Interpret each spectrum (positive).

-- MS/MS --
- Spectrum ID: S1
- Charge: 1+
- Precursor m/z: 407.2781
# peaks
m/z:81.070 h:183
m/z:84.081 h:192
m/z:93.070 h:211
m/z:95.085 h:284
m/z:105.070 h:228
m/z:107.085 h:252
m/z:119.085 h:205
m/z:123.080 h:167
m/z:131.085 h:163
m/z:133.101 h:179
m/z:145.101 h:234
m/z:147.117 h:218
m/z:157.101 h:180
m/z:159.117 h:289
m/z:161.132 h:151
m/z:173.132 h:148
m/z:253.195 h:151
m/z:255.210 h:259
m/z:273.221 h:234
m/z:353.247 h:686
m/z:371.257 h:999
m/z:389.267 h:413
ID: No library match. Formula: undetermined. Losses from the precursor: H2O to 389.267, 2 H2O to 371.257, 3 H2O to 353.247. Fragments with one fitting formula: 173.132 C13H17+, 161.132 C12H17+, 159.117 C12H15+, 157.101 C12H13+, 147.117 C11H15+, 145.101 C11H13+, 133.101 C10H13+, 131.085 C10H11+, 123.080 C8H11O+, 119.085 C9H11+, 107.085 C8H11+, 105.070 C8H9+, 95.085 C7H11+, 93.070 C7H9+, 84.081 C5H10N+, 81.070 C6H9+. It comes off at 324 s.

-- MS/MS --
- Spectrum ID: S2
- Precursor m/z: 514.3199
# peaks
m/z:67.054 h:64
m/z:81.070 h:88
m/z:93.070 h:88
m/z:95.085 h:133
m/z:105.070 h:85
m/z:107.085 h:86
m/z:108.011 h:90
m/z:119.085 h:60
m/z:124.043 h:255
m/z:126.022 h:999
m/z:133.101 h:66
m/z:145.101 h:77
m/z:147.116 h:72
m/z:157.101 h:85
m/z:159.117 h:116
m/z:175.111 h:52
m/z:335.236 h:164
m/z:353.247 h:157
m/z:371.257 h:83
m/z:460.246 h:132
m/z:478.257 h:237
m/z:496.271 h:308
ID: Ion formula probably C27H48NO6S+. It comes off at 324 s.
Candidates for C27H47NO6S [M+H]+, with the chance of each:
- 25% CC(CCC(=O)NCCS(=O)(=O)O)C1CCC2C3C(CCC12C)C1(C)CCC(O)CC1CC3(C)O
- 6% CC(CCC(=O)NCCS(=O)(=O)O)C1CCC2C3CCC4CC(O)CC(C)C4(C)C3CC(O)C12C
- 6% CC(CCC(=O)NCCS(=O)(=O)O)C1CCC2C3C(O)C(C)C4CC(O)CCC4(C)C3CCC12C
- 4% CC(CCC(=O)NCCS(=O)(=O)O)C1CCC2C3C(O)CC4(C)CC(O)CCC4(C)C3CCC12C
- 59% not listed
Assigned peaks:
- 67.054 C5H7+
- 81.070 C6H9+
- 93.070 C7H9+
- 95.085 C7H11+
- 105.070 C8H9+
- 107.085 C8H11+
- 108.011 C2H6NO2S+
- 119.085 C9H11+
- 124.043 C3H10NO2S+
- 126.022 C2H8NO3S+
- 133.101 C10H13+
- 145.101 C11H13+
- 147.116 C11H15+
- 157.101 C12H13+
- 159.117 C12H15+
- 175.111 C12H15O+
- 335.236 C24H31O+ (loss of C3H17NO5S)
- 353.247 C24H33O2+ (loss of C3H15NO4S)
- 371.257 C24H35O3+ (loss of C3H13NO3S)

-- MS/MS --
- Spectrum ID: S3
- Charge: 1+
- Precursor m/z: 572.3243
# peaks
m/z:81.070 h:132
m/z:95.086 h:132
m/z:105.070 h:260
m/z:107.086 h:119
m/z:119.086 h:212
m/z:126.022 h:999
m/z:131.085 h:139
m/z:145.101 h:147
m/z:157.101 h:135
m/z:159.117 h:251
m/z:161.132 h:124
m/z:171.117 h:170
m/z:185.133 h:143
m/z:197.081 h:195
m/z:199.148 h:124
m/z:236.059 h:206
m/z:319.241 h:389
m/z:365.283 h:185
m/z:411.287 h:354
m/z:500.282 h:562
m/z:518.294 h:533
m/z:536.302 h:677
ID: Ion formula probably C29H50NO8S+. It comes off at 325 s.
Assigned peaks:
- 81.070 C6H9+
- 95.086 C7H11+
- 105.070 C8H9+
- 107.086 C8H11+
- 119.086 C9H11+
- 126.022 C2H8NO3S+
- 131.085 C10H11+
- 145.101 C11H13+
- 157.101 C12H13+
- 159.117 C12H15+
- 161.132 C12H17+
- 171.117 C13H15+
- 185.133 C14H17+
- 197.081 C10H13O4+
- 199.148 C15H19+
- 236.059 C8H14NO5S+
- 365.283 C26H37O+
- 500.282 C29H42NO4S+ (loss of H8O4)
- 518.294 C29H44NO5S+ (loss of 3 H2O)
- 536.302 C29H46NO6S+ (loss of 2 H2O)

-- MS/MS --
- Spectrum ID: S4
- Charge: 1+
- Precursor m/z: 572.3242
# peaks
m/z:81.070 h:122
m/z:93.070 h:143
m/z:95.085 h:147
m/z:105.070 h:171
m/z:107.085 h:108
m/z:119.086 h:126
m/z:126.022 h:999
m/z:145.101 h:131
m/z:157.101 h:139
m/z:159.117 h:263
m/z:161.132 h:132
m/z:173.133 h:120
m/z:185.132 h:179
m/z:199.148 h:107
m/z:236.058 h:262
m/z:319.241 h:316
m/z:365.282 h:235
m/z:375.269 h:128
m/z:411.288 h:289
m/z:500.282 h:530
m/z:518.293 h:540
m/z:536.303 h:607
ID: Ion formula probably C29H50NO8S+. It comes off at 329 s.
Assigned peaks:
- 81.070 C6H9+
- 93.070 C7H9+
- 95.085 C7H11+
- 105.070 C8H9+
- 107.085 C8H11+
- 119.086 C9H11+
- 126.022 C2H8NO3S+
- 145.101 C11H13+
- 157.101 C12H13+
- 159.117 C12H15+
- 161.132 C12H17+
- 173.133 C13H17+
- 185.132 C14H17+
- 199.148 C15H19+
- 236.058 C8H14NO5S+
- 375.269 C27H35O+ (loss of C2H15NO7S)
- 411.288 C27H39O3+ (loss of C2H11NO5S)
- 500.282 C29H42NO4S+ (loss of H8O4)
- 518.293 C29H44NO5S+ (loss of 3 H2O)
- 536.303 C29H46NO6S+ (loss of 2 H2O)

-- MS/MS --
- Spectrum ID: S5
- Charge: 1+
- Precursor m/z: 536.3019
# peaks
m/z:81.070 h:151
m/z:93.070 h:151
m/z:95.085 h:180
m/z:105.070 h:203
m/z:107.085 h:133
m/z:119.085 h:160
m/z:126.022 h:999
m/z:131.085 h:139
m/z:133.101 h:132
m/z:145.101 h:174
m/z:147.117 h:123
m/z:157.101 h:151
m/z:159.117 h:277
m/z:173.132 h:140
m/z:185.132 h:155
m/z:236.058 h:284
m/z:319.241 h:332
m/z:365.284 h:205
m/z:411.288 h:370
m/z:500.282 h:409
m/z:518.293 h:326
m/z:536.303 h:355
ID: Ion formula probably C27H47NNaO6S+. This ion alone may not settle the call. It comes off at 329 s.
Assigned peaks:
- 81.070 C6H9+
- 93.070 C7H9+
- 95.085 C7H11+
- 105.070 C8H9+
- 107.085 C8H11+
- 119.085 C9H11+
- 126.022 C2H8NO3S+
- 131.085 C10H11+
- 133.101 C10H13+
- 145.101 C11H13+
- 147.117 C11H15+
- 157.101 C12H13+
- 159.117 C12H15+
- 173.132 C13H17+
- 185.132 C14H17+
- 236.058 C8H14NO5S+
- 319.241 C24H31+
- 536.303 precursor

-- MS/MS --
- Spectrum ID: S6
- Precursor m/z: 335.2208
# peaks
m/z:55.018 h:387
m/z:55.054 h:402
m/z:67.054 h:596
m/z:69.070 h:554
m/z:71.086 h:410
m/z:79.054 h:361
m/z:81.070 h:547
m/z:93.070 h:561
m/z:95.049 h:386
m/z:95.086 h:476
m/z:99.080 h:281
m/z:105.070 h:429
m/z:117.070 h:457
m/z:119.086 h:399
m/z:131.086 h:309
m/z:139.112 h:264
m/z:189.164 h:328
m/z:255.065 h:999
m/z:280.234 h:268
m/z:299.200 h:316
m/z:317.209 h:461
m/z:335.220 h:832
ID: The ion is C20H31O4+. It comes off at 330 s.
Candidates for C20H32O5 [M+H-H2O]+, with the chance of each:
- 18% PGI2, CCCCCC(O)C=CC1C(O)CC2OC(=CCCCC(=O)O)CC21
- 18% CCCCCC(O)C=CC1C(O)CC2COC(=CCCCC(=O)O)C21
- 64% not listed
Assigned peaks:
- 55.018 C3H3O+
- 55.054 C4H7+
- 67.054 C5H7+
- 69.070 C5H9+
- 71.086 C5H11+
- 79.054 C6H7+
- 81.070 C6H9+
- 93.070 C7H9+
- 95.049 C6H7O+
- 95.086 C7H11+
- 99.080 C6H11O+
- 105.070 C8H9+
- 117.070 C9H9+
- 119.086 C9H11+
- 131.086 C10H11+
- 139.112 C9H15O+ (loss of C11H16O3)
- 189.164 C14H21+ (loss of C6H10O4)
- 299.200 C20H27O2+ (loss of 2 H2O)
- 335.220 precursor

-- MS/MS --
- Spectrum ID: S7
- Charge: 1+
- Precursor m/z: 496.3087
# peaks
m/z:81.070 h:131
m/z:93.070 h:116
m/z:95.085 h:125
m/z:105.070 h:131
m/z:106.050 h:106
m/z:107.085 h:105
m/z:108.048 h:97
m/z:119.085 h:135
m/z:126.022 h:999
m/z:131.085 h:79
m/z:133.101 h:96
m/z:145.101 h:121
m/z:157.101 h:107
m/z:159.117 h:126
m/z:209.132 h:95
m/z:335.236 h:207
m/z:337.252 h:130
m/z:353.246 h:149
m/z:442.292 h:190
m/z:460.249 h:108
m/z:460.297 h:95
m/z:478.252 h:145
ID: Ion formula probably C27H46NO5S+. It comes off at 331 s.
Candidates, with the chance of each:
- 6% CC(CCC(=O)NCCS(=O)(=O)O)C1CCC2C3CCC4CC(C=O)CCC4(C)C3CCC12C as [M+H]+ (in silico)
- 5% CC(CCC(=O)NCCS(=O)(=O)O)C1CCC2C3C(O)C(C)C4CC(O)CCC4(C)C3CCC12C as [M+H-H2O]+
- 4% CC(CCC(=O)NCCS(=O)(=O)O)C1CCC2C3C(CCC12C)C1(C)CCC(O)CC1CC3(C)O as [M+H-H2O]+
- 85% not listed
Assigned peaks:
- 81.070 C6H9+
- 93.070 C7H9+
- 95.085 C7H11+
- 105.070 C8H9+
- 106.050 C3H8NO3+
- 107.085 C8H11+
- 108.048 C3H10NOS+
- 119.085 C9H11+
- 126.022 C2H8NO3S+
- 131.085 C10H11+
- 133.101 C10H13+
- 145.101 C11H13+
- 157.101 C12H13+
- 159.117 C12H15+
- 209.132 C16H17+
- 335.236 C24H31O+ (loss of C3H15NO4S)
- 337.252 C24H33O+ (loss of C3H13NO4S)
- 353.246 C24H33O2+ (loss of C3H13NO3S)

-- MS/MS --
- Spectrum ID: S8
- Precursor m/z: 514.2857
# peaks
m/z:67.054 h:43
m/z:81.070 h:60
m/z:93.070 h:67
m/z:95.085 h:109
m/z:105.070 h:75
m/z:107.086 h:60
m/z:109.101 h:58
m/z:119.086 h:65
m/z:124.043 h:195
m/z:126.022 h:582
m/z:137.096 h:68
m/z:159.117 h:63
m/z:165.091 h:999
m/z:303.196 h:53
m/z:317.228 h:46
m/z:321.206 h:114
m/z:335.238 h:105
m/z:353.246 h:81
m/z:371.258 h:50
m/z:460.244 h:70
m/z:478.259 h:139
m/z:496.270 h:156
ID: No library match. Formula: undetermined. Fragments with one fitting formula: 159.117 C12H15+, 137.096 C9H13O+, 119.086 C9H11+, 109.101 C8H13+, 107.086 C8H11+, 105.070 C8H9+, 95.085 C7H11+, 93.070 C7H9+, 81.070 C6H9+. It comes off at 331 s.

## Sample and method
Source: Mus musculus
Acquired on: Q Exactive
Preparation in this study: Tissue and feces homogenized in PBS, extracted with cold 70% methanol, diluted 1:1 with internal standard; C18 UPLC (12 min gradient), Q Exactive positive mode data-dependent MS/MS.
This injection: material: ileum; extract: 70% methanol
Data set: BAAT knockout mouse metabolome
